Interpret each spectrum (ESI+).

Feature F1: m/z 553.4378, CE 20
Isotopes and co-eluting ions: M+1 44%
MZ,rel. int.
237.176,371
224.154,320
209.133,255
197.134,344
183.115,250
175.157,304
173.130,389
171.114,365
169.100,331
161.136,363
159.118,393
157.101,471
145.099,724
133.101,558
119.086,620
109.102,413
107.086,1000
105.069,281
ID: Tentative composition C40H57O+. Likely class: Prenol lipids. RT 6.4 min.
Structure candidates for C40H56O [M+H]+, most likely first: Rubixanthin, CC(C)=CCCC(C)=CC=CC(C)=CC=CC(C)=CC=CC=C(C)C=CC=C(C)C=CC1=C(C)CC(O)CC1(C)C, p=0.19 | Zeinoxanthin, CC(C=CC=C(C)C=CC1=C(C)CC(O)CC1(C)C)=CC=CC=C(C)C=CC=C(C)C=CC1C(C)=CCCC1(C)C, p=0.11 | beta-Cryptoxanthin, CC(C=CC=C(C)C=CC1=C(C)CCCC1(C)C)=CC=CC=C(C)C=CC=C(C)C=CC1=C(C)CC(O)CC1(C)C, p=0.09 | other, p=0.61
Assigned peaks: 209.133 C16H17+ | 197.134 C15H17+ | 183.115 C14H15+ | 169.100 C13H13+ | 159.118 C12H15+ | 157.101 C12H13+ | 133.101 C10H13+ | 119.086 C9H11+ | 109.102 C8H13+ | 107.086 C8H11+ | 105.069 C8H9+

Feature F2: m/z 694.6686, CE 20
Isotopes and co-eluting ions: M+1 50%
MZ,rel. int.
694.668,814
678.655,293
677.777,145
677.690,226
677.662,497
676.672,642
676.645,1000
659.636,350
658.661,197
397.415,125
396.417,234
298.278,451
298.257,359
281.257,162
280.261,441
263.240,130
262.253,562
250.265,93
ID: Tentative composition C44H88NO4+. This scan alone may not settle the call. RT 6.4 min.

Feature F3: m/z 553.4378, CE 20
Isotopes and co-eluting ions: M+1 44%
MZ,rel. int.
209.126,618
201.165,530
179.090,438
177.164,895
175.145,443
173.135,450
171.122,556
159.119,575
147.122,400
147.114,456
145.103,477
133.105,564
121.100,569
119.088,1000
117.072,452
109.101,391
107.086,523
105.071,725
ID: Tentative composition C40H57O+. This scan alone may not settle the call. Some main peaks are unassigned, so the spectrum may be mixed. RT 6.4 min.

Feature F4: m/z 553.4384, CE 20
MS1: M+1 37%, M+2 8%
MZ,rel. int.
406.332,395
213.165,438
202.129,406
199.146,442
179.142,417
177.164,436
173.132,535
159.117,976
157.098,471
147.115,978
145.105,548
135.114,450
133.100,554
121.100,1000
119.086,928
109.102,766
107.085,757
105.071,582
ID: Tentative composition C40H57O+. This scan alone may not settle the call. RT 6.4 min.
Structure candidates for C40H56O [M+H]+, most likely first: beta-Cryptoxanthin, CC(C=CC=C(C)C=CC1=C(C)CCCC1(C)C)=CC=CC=C(C)C=CC=C(C)C=CC1=C(C)CC(O)CC1(C)C, p=0.19 | Rubixanthin, CC(C)=CCCC(C)=CC=CC(C)=CC=CC(C)=CC=CC=C(C)C=CC=C(C)C=CC1=C(C)CC(O)CC1(C)C, p=0.09 | Zeinoxanthin, CC(C=CC=C(C)C=CC1=C(C)CC(O)CC1(C)C)=CC=CC=C(C)C=CC=C(C)C=CC1C(C)=CCCC1(C)C, p=0.06 | Mutatochrome, CC(C=CC=C(C)C=CC1=C(C)CCCC1(C)C)=CC=CC=C(C)C=CC=C(C)C1C=C2C(C)(C)CCCC2(C)O1, p=0.04 | CC(C)=CCCC(C)=CC=CC(C)=CC=CC(C)=CC=CC=C(C)C=CC=C(C)C=CC1C(=C(C)C)CCC1(C)O, p=0.03 | other, p=0.59
Assigned peaks: 213.165 C16H21+ | 199.146 C15H19+ | 179.142 C12H19O+ | 177.164 C13H21+ | 173.132 C13H17+ | 159.117 C12H15+ | 147.115 C11H15+ | 133.100 C10H13+ | 119.086 C9H11+ | 109.102 C8H13+ | 107.085 C8H11+ | 105.071 C8H9+

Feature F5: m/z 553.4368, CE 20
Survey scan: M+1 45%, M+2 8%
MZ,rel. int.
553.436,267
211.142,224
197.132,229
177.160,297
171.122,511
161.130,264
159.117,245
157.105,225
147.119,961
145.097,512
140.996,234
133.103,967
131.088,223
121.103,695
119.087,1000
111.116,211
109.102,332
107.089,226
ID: Tentative composition C40H57O+. This scan alone may not settle the call. Some main peaks are unassigned, so the spectrum may be mixed. RT 6.4 min.

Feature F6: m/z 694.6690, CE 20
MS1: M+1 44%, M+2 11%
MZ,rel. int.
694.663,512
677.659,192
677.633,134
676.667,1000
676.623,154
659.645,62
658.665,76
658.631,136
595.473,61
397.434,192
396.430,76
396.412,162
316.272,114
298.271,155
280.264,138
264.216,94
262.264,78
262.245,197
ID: Tentative composition C44H88NO4+. RT 6.4 min.
Assigned peaks: 694.663 C44H88NO4+ (precursor) | 676.667 C44H86NO3+ (H2O lost) | 298.271 C18H36NO2+ | 280.264 C18H34NO+ | 264.216 C13H30NO4+

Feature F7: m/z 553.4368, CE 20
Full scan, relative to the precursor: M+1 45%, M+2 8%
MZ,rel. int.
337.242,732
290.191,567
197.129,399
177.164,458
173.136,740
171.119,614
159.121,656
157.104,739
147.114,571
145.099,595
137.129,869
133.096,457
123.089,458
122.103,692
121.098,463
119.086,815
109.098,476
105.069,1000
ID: Tentative composition C40H57O+. This scan alone may not settle the call. Some main peaks are unassigned, so the spectrum may be mixed. RT 6.4 min.

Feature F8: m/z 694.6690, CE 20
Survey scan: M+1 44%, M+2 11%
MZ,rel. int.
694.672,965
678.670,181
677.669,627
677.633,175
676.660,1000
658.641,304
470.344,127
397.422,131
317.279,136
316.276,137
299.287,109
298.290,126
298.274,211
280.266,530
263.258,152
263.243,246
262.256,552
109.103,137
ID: Ion C44H88NO4+, likely [M+H]+ of C44H87NO4; structure open. RT 6.4 min.
Assigned peaks: 694.672 C44H88NO4+ (precursor) | 676.660 C44H86NO3+ (H2O lost) | 298.274 C18H36NO2+ | 280.266 C18H34NO+ | 262.256 C18H32N+

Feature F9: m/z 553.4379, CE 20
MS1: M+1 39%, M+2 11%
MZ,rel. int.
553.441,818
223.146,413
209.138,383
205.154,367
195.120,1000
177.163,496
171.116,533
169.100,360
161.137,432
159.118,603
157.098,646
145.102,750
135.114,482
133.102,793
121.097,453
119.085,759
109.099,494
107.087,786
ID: Tentative composition C40H57O+. This scan alone may not settle the call. Some main peaks are unassigned, so the spectrum may be mixed. RT 6.4 min.

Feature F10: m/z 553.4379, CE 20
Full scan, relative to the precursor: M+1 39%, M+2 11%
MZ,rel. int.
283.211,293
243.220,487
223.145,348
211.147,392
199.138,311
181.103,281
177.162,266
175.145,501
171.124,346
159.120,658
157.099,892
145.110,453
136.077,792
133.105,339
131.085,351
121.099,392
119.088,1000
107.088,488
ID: Tentative composition C40H57O+. This scan alone may not settle the call. Some main peaks are unassigned, so the spectrum may be mixed. RT 6.5 min.

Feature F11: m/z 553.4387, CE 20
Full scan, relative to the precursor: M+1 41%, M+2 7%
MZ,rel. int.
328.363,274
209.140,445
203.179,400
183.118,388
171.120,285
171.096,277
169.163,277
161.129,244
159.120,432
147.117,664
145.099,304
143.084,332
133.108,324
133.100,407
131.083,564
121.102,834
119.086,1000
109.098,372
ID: Tentative composition C40H57O+. Some main peaks are unassigned, so the spectrum may be mixed. RT 6.5 min.

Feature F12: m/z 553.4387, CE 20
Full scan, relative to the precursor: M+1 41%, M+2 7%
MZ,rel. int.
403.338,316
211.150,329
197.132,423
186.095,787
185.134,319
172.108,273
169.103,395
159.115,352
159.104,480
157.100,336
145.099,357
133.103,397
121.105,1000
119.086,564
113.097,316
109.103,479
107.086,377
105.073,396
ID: Tentative composition C40H57O+. This scan alone may not settle the call. Some main peaks are unassigned, so the spectrum may be mixed. RT 6.5 min.

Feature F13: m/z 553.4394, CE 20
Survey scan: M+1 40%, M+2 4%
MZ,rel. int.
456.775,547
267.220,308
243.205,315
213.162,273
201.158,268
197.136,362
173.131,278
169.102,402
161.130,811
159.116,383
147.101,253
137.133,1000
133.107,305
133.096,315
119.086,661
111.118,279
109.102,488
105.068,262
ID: Tentative composition C40H57O+. This scan alone may not settle the call. Some main peaks are unassigned, so the spectrum may be mixed. RT 6.5 min.

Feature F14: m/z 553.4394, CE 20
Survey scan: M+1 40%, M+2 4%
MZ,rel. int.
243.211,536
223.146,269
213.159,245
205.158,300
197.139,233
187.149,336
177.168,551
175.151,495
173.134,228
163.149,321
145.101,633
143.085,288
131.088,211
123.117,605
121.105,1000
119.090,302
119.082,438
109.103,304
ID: Tentative composition C40H57O+. Some main peaks are unassigned, so the spectrum may be mixed. RT 6.5 min.

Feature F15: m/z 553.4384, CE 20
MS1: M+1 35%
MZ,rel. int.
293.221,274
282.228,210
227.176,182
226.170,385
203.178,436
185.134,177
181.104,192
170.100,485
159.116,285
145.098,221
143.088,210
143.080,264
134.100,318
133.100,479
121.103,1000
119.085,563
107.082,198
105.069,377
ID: Tentative composition C40H57O+. This scan alone may not settle the call. RT 6.5 min.

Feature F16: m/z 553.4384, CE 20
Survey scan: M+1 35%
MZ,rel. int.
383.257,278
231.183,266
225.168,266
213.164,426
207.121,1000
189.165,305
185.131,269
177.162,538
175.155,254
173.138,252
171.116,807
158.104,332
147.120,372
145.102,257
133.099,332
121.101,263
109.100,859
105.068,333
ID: Tentative composition C40H57O+. This scan alone may not settle the call. Some main peaks are unassigned, so the spectrum may be mixed. RT 6.5 min.

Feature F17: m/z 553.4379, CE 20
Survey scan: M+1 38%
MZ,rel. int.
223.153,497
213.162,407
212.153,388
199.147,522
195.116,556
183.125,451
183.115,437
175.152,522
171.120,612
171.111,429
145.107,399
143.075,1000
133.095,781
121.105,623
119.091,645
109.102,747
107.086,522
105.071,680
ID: Tentative composition C40H57O+. Some main peaks are unassigned, so the spectrum may be mixed. RT 6.5 min.

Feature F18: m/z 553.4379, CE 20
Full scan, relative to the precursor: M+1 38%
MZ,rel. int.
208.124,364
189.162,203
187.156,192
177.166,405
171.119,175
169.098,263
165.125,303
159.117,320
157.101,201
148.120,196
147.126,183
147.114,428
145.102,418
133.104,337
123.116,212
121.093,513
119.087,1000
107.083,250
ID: Tentative composition C40H57O+. This scan alone may not settle the call. Some main peaks are unassigned, so the spectrum may be mixed. RT 6.5 min.

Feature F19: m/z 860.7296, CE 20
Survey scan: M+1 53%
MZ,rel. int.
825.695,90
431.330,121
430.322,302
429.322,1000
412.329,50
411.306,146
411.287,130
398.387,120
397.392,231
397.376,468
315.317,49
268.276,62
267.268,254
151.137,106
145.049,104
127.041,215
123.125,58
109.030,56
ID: Tentative composition C53H98NO7+. RT 6.6 min.
Assigned peaks: 825.695 C53H93O6+ (H2O + NH3 lost) | 431.330 C31H43O+ | 429.322 C24H45O6+ | 411.287 C27H39O3+ | 267.268 C18H35O+ | 145.049 C6H9O4+ | 109.030 C6H5O2+

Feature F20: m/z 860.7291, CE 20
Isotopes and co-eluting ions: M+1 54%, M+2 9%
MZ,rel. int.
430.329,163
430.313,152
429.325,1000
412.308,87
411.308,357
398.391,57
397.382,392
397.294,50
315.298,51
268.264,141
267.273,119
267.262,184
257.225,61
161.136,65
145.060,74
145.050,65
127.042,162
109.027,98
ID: Tentative composition C53H98NO7+. Likely class: Steroids and steroid derivatives. RT 6.6 min.
Assigned peaks: 412.308 C23H42NO5+ | 397.382 C29H49+ | 397.294 C23H41O5+ | 268.264 C17H34NO+ | 257.225 C19H29+ | 145.050 C6H9O4+ | 109.027 C6H5O2+

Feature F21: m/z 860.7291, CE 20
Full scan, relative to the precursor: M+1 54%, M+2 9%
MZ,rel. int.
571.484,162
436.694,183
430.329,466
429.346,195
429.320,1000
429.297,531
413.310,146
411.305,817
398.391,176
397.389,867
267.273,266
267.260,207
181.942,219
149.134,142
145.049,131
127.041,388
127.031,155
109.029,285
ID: Tentative composition C53H98NO7+. RT 6.6 min.
Assigned peaks: 430.329 C27H44NO3+ | 429.297 C27H41O4+ | 411.305 C31H39+ | 149.134 C11H17+ | 145.049 C6H9O4+ | 127.041 C6H7O3+ | 109.029 C6H5O2+

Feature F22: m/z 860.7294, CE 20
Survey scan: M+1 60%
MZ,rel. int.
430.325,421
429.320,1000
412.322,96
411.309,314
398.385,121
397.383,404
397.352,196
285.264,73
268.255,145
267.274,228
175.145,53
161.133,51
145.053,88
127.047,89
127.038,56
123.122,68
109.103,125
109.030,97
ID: [M+NH4]+ of C53H94O7; probably CCCCCCCCCCCCCCCCCC(=O)OCC1OC(OC2CCC3(C)C(=CCC4C3CCC3(C)C(C(C)CCC(CC)C(C)C)CCC43)C2)C(O)C(O)C1O or a near isomer. Likely class: Steroids and steroid derivatives. RT 6.6 min.
Structure candidates for C53H94O7 [M+NH4]+, most likely first: CCCCCCCCCCCCCCCCCC(=O)OCC1OC(OC2CCC3(C)C(=CCC4C3CCC3(C)C(C(C)CCC(CC)C(C)C)CCC43)C2)C(O)C(O)C1O, p=0.43 | other, p=0.57
Assigned peaks: 429.320 C24H45O6+ | 412.322 C27H42NO2+ | 397.383 C29H49+ | 161.133 C12H17+ | 127.038 C6H7O3+

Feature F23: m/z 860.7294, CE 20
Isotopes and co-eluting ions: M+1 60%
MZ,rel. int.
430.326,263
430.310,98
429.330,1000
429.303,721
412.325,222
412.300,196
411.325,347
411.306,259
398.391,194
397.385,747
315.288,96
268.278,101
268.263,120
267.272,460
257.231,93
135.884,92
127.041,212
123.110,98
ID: Tentative composition C53H98NO7+. This scan alone may not settle the call. RT 6.6 min.
Assigned peaks: 430.310 C30H40NO+ | 412.325 C27H42NO2+ | 412.300 C30H38N+ | 411.325 C28H43O2+ | 397.385 C29H49+ | 315.288 C19H39O3+ | 268.263 C17H34NO+

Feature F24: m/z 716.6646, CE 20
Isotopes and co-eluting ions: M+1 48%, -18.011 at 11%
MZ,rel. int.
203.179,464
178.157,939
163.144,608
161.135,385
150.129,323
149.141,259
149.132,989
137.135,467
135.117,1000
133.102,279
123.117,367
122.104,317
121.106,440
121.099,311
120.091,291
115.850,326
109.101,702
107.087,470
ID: Small ions: 150.129 C10H16N+, 149.141 C5H17N4O+, 123.117 C9H15+, 107.087 C8H11+. No confident formula. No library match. RT 6.8 min.

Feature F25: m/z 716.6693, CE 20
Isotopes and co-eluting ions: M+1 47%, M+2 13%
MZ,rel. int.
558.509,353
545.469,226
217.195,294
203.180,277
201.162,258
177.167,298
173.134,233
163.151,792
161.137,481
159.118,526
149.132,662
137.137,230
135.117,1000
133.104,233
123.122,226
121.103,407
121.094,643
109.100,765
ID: Tentative composition C50H86NO+. Some main peaks are unassigned, so the spectrum may be mixed. RT 6.8 min.

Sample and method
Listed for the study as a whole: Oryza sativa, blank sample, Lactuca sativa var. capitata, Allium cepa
Acquired on: Waters Xevo G2 Q-Tof
Sample metadata: growth med: soil (promix and vermiculite); tissue: leaf, stem; cultivar: Aurum; organism: Cucurbita pepo var. melopepo
Study: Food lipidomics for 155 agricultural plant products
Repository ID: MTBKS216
